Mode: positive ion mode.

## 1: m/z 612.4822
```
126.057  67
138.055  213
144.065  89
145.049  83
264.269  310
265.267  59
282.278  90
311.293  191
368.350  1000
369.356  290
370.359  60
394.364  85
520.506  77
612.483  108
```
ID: Fragments: 368.350 C23H46NO2+, 138.055 C7H8NO2+. Tentatively the lipid HexCer 29:1;O2 (C35H67NO8, [M+H-H2O]+). RT = 9.0 min

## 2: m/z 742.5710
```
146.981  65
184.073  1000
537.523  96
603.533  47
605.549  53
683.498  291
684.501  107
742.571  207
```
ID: Peaks explained: 683.498 C39H72O7P+, 605.549 C39H73O4+, 603.533 C39H71O4+, 537.523 C35H69O3+. Probably PC O-34:3, C42H80NO7P, as [M+H]+. RT = 9.1 min

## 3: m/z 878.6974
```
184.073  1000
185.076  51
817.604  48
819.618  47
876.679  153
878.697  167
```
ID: Likely formula C52H96NO7P ([M+H]+, ion C52H97NO7P+). RT = 9.1 min

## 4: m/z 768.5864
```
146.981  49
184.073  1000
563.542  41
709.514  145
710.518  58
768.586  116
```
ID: Tentative composition C44H83NO7P+. A better scan would help confirm this. RT = 9.1 min

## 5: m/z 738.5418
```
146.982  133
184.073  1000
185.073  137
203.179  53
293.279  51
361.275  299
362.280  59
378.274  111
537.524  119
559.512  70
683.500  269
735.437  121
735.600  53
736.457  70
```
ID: Likely formula C42H76NO7P ([M+H]+, ion C42H77NO7P+). Likely class: Glycerophospholipids. A better scan would help confirm this. RT = 9.1 min

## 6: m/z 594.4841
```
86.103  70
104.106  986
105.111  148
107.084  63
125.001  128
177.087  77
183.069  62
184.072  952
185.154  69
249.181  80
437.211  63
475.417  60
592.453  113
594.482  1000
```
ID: Probably LPC O-24:0, C32H68NO6P, as [M+H]+. RT = 9.1 min

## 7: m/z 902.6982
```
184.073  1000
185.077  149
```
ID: Tentative composition C54H97NO7P+. RT = 9.1 min

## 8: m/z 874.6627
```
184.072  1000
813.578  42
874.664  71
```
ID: Tentatively the lipid PC O-44:7 (C52H92NO7P, [M+H]+). A better scan would help confirm this. RT = 9.2 min

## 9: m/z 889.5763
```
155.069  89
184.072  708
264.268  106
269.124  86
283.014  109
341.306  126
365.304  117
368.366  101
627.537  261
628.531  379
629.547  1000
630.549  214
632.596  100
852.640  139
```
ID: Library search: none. No confident formula. RT = 9.4 min

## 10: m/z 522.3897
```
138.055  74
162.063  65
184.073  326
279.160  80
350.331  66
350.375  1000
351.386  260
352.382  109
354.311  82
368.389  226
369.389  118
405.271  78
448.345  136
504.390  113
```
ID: The ion is C27H57NO6P+. RT = 9.6 min

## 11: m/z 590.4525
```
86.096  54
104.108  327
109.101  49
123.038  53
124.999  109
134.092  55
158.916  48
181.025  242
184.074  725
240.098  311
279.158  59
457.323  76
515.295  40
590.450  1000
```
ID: Assigned ions: 240.098 C8H19NO5P+, 181.025 C5H10O5P+, 124.999 C2H6O4P+, 86.096 C5H12N+. Likely formula C32H64NO6P ([M+H]+, ion C32H65NO6P+). Likely class: Glycerophospholipids. RT = 9.6 min

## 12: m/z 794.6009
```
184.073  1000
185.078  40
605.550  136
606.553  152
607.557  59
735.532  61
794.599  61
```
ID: Tentatively the lipid PC O-38:5 (C46H84NO7P, [M+H]+). A better scan would help confirm this. RT = 9.6 min

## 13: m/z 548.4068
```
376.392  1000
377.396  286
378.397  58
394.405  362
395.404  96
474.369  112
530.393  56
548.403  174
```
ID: Assigned ions: 474.369 C26H53NO4P+, 376.392 C26H50N+. Probably LPE O-24:2, C29H58NO6P, as [M+H]+. RT = 9.6 min

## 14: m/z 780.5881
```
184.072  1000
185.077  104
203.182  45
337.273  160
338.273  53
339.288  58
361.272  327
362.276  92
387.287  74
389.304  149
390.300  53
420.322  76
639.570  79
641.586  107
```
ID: Peaks explained: 641.586 C43H77O3+, 639.570 C43H75O3+, 420.322 C22H47NO4P+, 389.304 C25H41O3+, 361.272 C23H37O3+, 337.273 C21H37O3+. Tentative composition C45H83NO7P+. Likely class: Glycerophospholipids. RT = 9.6 min

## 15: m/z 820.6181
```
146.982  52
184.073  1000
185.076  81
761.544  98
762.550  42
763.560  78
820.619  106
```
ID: Likely formula C48H86NO7P ([M+H]+, ion C48H87NO7P+). Likely class: Glycerophospholipids. A better scan would help confirm this. RT = 9.7 min

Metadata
Source: Homo sapiens
Instrument: maXis
Study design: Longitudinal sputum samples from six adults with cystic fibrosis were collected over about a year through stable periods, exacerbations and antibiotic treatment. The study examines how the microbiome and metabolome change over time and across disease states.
This injection: method: Bruker maXis Impact II, C18 reversed-phase LC-MS/MS; material: sputum; clinical group: cystic fibrosis; extract: ethyl acetate and methanol
Study: Longitudinal CF Sputum Samples
Accession: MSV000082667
